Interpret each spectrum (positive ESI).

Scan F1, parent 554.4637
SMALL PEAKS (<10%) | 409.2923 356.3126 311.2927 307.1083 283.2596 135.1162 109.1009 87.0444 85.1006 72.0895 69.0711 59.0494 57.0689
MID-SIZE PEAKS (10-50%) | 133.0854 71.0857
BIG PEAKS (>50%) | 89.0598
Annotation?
[M+NH4]+ of C29H60O8; a weak lead is CCCCCCCCCCCCCCCOCCOCCOCCOCCOCCOCCOCCO or something close to it. Confidence 0.52. Observed at 417 s.
Possible structures for C29H60O8 [M+NH4]+ (probability): CCCCCCCCCCCCCCCOCCOCCOCCOCCOCCOCCOCCO, p=0.52 | CC(C)CCCC(C)CCCC(C)CCOCCOCCOCCOCCOCCOCCOCCO, p=0.04 | not listed, p=0.44
Annotated peaks: 109.1009 C8H13+ | 87.0444 C4H7O2+ | 85.1006 C6H13+ | 71.0857 C5H11+ | 59.0494 C3H7O+ | 57.0689 C4H9+

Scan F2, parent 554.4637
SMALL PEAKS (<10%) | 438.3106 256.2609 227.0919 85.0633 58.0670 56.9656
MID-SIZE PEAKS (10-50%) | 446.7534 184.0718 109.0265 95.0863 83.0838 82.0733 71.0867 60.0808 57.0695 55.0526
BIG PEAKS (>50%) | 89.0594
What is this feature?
Best ion formula, uncertain: C29H64NO8+. Confidence 0.74. Observed at 418 s.
Annotated peaks: 95.0863 C7H11+ | 57.0695 C4H9+

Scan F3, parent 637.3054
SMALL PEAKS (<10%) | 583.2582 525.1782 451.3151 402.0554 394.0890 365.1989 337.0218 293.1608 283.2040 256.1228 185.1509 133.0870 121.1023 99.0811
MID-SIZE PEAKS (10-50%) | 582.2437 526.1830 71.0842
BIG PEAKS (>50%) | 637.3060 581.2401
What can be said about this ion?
Losses from the precursor: C4H8 to 581.2401. By mass alone: 99.0811 C6H11O+. Formula: undetermined. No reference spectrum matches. Observed at 418 s.

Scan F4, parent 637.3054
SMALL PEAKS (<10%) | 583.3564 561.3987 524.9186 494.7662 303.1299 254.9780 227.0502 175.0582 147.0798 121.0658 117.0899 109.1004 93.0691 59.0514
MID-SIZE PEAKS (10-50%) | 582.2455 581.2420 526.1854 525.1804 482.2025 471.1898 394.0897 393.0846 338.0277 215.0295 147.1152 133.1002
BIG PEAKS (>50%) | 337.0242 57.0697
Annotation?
Best ion formula, uncertain: C23H46N6NaO13+. This scan alone may not settle the call. Confidence 0.85. Observed at 418 s.
Annotated peaks: 482.2025 C21H30N4O9+• | 471.1898 C14H32N4NaO12+ | 147.0798 C10H11O+ | 133.1002 C10H13+ | 109.1004 C8H13+ | 93.0691 C7H9+ | 57.0697 C4H9+

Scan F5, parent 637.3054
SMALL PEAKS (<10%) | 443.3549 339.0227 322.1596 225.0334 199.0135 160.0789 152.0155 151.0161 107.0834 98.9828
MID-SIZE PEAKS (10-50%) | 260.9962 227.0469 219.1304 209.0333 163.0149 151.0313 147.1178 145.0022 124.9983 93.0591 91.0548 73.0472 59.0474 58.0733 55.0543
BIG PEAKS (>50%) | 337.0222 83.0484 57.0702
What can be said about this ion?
[M+Na]+ of C23H46N6O13; a weak lead is Neomycin, NCC1OC(OC2C(CO)OC(OC3C(O)C(N)CC(N)C3OC3OC(CN)C(O)C(O)C3N)C2O)C(N)C(O)C1O or something close to it. This scan alone may not settle the call. Confidence 0.56. Observed at 418 s.
Possible structures for C23H46N6O13 [M+Na]+ (probability): Neomycin, NCC1OC(OC2C(CO)OC(OC3C(O)C(N)CC(N)C3OC3OC(CN)C(O)C(O)C3N)C2O)C(N)C(O)C1O, p=0.56 | not listed, p=0.44
Annotated peaks: 124.9983 C4HN2O3+ | 91.0548 C7H7+ | 83.0484 C5H7O+ | 57.0702 C4H9+ | 55.0543 C4H7+

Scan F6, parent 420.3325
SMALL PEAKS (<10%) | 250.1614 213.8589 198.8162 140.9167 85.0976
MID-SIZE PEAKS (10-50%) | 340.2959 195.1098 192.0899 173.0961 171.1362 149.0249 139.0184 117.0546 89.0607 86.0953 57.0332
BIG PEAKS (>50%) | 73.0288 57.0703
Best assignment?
[M+NH4]+ of C22H42O6; probably Span 40, CCCCCCCCCCCCCCCC(=O)OCC(O)C1OCC(O)C1O or a near isomer. Class: Fatty Acyls. Confidence 0.87. Observed at 418 s.
Possible structures for C22H42O6 [M+NH4]+ (probability): Span 40, CCCCCCCCCCCCCCCC(=O)OCC(O)C1OCC(O)C1O, p=0.87 | not listed, p=0.13
Annotated peaks: 173.0961 C12H13O+ | 117.0546 C5H9O3+ | 73.0288 C3H5O2+ | 57.0703 C4H9+ | 57.0332 C3H5O+

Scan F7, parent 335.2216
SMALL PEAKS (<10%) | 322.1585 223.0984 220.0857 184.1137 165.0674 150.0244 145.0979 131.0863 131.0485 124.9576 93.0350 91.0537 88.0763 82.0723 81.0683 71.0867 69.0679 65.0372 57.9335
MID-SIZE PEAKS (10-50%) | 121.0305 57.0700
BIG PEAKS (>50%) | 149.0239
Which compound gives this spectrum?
C20H31O4+; most likely C20H30O4 as [M+H]+. No structure assigned. Class: Benzene and substituted derivatives. Confidence 0.83. Observed at 419 s.
Annotated peaks: 149.0239 C8H5O3+ | 131.0863 C10H11+ | 131.0485 C9H7O+ | 91.0537 C7H7+ | 57.0700 C4H9+

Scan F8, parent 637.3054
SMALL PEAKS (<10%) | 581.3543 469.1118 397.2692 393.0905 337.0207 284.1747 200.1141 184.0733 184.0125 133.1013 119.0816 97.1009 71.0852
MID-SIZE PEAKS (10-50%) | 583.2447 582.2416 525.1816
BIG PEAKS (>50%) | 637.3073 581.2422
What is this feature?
Losses from the precursor: C4H8 to 581.2422. By mass alone: 133.1013 C10H13+. Formula: undetermined. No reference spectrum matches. Observed at 419 s.

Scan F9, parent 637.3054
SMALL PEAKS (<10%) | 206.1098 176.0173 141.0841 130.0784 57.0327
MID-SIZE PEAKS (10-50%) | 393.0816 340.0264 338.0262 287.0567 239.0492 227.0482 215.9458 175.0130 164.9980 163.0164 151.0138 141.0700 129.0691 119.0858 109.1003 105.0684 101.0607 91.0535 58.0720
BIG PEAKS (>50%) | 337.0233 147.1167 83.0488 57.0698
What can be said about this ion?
[M+Na]+ of C23H46N6O13; a weak lead is Neomycin, NCC1OC(OC2C(CO)OC(OC3C(O)C(N)CC(N)C3OC3OC(CN)C(O)C(O)C3N)C2O)C(N)C(O)C1O or something close to it. This scan alone may not settle the call. Confidence 0.55. Observed at 419 s.
Possible structures for C23H46N6O13 [M+Na]+ (probability): Neomycin, NCC1OC(OC2C(CO)OC(OC3C(O)C(N)CC(N)C3OC3OC(CN)C(O)C(O)C3N)C2O)C(N)C(O)C1O, p=0.55 | not listed, p=0.45
Annotated peaks: 147.1167 C11H15+ | 141.0700 C11H9+ | 129.0691 C10H9+ | 119.0858 C9H11+ | 109.1003 C8H13+ | 91.0535 C7H7+ | 83.0488 C5H7O+ | 57.0698 C4H9+ | 57.0327 C3H5O+

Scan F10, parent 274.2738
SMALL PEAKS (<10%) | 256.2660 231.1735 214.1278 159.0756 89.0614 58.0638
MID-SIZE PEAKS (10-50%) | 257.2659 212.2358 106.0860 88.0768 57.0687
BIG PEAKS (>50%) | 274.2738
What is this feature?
C16H36NO2+; most likely C16H35NO2 as [M+H]+. No structure assigned. Observed at 419 s.

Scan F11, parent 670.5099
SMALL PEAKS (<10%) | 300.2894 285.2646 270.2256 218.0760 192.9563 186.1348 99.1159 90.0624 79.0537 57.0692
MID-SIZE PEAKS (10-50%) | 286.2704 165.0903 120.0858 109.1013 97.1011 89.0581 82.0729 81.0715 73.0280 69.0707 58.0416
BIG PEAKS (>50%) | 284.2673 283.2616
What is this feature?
Best ion formula, uncertain: C34H72NO11+. Confidence 0.55. Observed at 420 s.
Annotated peaks: 300.2894 C18H38NO2+ | 283.2616 C18H35O2+ | 165.0903 C10H13O2+ | 109.1013 C8H13+ | 99.1159 C7H15+ | 97.1011 C7H13+ | 79.0537 C6H7+ | 73.0280 C3H5O2+ | 69.0707 C5H9+ | 57.0692 C4H9+

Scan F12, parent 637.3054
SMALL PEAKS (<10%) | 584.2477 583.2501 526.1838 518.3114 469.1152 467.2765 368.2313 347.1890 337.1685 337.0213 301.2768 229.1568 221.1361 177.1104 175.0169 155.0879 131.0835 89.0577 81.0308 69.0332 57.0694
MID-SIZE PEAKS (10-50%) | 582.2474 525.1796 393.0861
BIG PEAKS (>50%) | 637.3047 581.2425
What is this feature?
Best ion formula, uncertain: C23H46N6NaO13+. This scan alone may not settle the call. Observed at 420 s.

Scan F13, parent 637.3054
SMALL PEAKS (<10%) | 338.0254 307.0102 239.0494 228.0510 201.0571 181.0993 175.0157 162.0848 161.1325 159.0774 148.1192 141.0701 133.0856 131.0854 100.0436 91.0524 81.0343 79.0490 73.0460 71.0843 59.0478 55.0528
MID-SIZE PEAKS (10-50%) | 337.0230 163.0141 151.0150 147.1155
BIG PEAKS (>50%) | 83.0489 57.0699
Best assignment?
[M+Na]+ of C23H46N6O13; a weak lead is Neomycin, NCC1OC(OC2C(CO)OC(OC3C(O)C(N)CC(N)C3OC3OC(CN)C(O)C(O)C3N)C2O)C(N)C(O)C1O or something close to it. This scan alone may not settle the call. Confidence 0.54. Observed at 420 s.
Possible structures for C23H46N6O13 [M+Na]+ (probability): Neomycin, NCC1OC(OC2C(CO)OC(OC3C(O)C(N)CC(N)C3OC3OC(CN)C(O)C(O)C3N)C2O)C(N)C(O)C1O, p=0.54 | not listed, p=0.46
Annotated peaks: 161.1325 C12H17+ | 159.0774 C9H12NaO+ | 141.0701 C11H9+ | 133.0856 C6H13O3+ | 131.0854 C10H11+ | 83.0489 C5H7O+ | 81.0343 C5H5O+ | 57.0699 C4H9+

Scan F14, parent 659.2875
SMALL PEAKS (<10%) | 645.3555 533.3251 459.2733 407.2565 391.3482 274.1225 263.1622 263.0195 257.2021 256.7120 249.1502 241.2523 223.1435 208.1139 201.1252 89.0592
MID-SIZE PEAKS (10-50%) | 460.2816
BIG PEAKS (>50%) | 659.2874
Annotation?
Best ion formula, uncertain: C33H50NaO8P2+. Another ion of the same compound would help confirm this. Confidence 0.73. Observed at 421 s.
Annotated peaks: 659.2874 C33H50NaO8P2+ precursor | 263.1622 C14H24NaO3+ | 241.2523 C16H33O+ | 201.1252 C12H18NaO+

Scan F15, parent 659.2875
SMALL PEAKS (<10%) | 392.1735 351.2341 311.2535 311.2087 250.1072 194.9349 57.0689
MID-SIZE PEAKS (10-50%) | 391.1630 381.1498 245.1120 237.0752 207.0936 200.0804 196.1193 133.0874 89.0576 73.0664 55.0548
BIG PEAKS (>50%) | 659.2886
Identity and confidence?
Best ion formula, uncertain: C33H50NaO8P2+. Another ion of the same compound would help confirm this. Observed at 421 s.

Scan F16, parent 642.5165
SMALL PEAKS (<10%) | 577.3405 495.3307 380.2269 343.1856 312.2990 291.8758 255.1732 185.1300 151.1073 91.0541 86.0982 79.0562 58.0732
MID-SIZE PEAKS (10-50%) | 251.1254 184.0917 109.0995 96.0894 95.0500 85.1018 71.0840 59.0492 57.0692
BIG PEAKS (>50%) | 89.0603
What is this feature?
C33H72NO10+; most likely C33H68O10 as [M+NH4]+. No structure assigned. This scan alone may not settle the call. Confidence 0.84. Observed at 421 s.
Possible structures for C33H68O10 [M+NH4]+ (probability): CCCCCCCCCCCCCCCOCCOCCOCCOCCOCCOCCOCCOCCOCCO, p=0.30 | CCCCCCCCCCCCCOCCCCOCCOCCOCCOCCOCCOCCOCCOCCO, p=0.05 | CCCCCCCCOCCOCCOCCOCCOCCOCCOCCOCCOCCOCCCCCCC, p=0.04 | not listed, p=0.61
Annotated peaks: 255.1732 C18H23O+ | 95.0500 C6H7O+ | 89.0603 C4H9O2+ | 85.1018 C6H13+ | 59.0492 C3H7O+ | 57.0692 C4H9+

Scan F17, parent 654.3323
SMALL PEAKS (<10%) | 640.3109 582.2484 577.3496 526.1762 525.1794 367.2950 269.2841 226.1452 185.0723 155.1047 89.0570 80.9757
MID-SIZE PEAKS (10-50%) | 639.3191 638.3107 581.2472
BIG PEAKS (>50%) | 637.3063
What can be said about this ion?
C33H54NO8P2+; most likely C33H50O8P2 as [M+NH4]+. No structure assigned. This scan alone may not settle the call. Confidence 0.70. Observed at 421 s.
Possible structures for C33H50O8P2 [M+NH4]+ (probability): CC(C)(C)c1ccc(OP2(=O)OCC3(CO2)COP(=O)(Oc2ccc(C(C)(C)C)cc2C(C)(C)C)OC3)c(C(C)(C)C)c1, p=0.29 | not listed, p=0.71
Annotated peaks: 637.3063 C33H51O8P2+ loss of NH3 | 526.1762 C24H34NO8P2+ | 367.2950 C19H44O4P+

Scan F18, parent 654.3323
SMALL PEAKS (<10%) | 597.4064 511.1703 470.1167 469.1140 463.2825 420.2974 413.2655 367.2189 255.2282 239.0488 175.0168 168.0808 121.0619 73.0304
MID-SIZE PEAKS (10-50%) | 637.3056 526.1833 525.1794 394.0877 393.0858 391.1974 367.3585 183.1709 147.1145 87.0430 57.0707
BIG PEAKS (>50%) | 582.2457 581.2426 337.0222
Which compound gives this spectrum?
C33H54NO8P2+; most likely C33H50O8P2 as [M+NH4]+. No structure assigned. Confidence 0.72. Observed at 422 s.
Possible structures for C33H50O8P2 [M+NH4]+ (probability): CC(C)(C)c1ccc(OP2(=O)OCC3(CO2)COP(=O)(Oc2ccc(C(C)(C)C)cc2C(C)(C)C)OC3)c(C(C)(C)C)c1, p=0.46 | not listed, p=0.54
Annotated peaks: 637.3056 C33H51O8P2+ loss of NH3 | 581.2426 C29H43O8P2+ loss of C4H11N | 525.1794 C25H35O8P2+ | 393.0858 C15H23O8P2+ | 367.3585 C24H47O2+ | 337.0222 C11H15O8P2+ | 168.0808 C12H10N+ | 87.0430 C4H7O2+ | 57.0707 C4H9+

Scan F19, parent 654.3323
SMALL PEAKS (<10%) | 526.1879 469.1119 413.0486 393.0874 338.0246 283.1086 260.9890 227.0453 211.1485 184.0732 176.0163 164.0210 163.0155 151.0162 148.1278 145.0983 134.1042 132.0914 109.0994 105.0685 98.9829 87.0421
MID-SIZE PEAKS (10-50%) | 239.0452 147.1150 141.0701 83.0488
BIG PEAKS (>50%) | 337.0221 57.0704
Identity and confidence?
C33H54NO8P2+; most likely C33H50O8P2 as [M+NH4]+. No structure assigned. Confidence 0.72. Observed at 422 s.
Possible structures for C33H50O8P2 [M+NH4]+ (probability): CC(C)(C)c1ccc(OP2(=O)OCC3(CO2)COP(=O)(Oc2ccc(C(C)(C)C)cc2C(C)(C)C)OC3)c(C(C)(C)C)c1, p=0.41 | not listed, p=0.59
Annotated peaks: 393.0874 C15H23O8P2+ | 337.0221 C11H15O8P2+ | 283.1086 C14H20O4P+ | 239.0452 C4H17O7P2+ | 211.1485 C16H19+ | 184.0732 C5H15NO4P+ | 163.0155 C5H8O4P+ | 151.0162 C4H8O4P+ | 141.0701 C11H9+ | 83.0488 C5H7O+ | 57.0704 C4H9+

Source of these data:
Sample origin: Tunicata
MS platform: 6545 Q-TOF LC/MS
Study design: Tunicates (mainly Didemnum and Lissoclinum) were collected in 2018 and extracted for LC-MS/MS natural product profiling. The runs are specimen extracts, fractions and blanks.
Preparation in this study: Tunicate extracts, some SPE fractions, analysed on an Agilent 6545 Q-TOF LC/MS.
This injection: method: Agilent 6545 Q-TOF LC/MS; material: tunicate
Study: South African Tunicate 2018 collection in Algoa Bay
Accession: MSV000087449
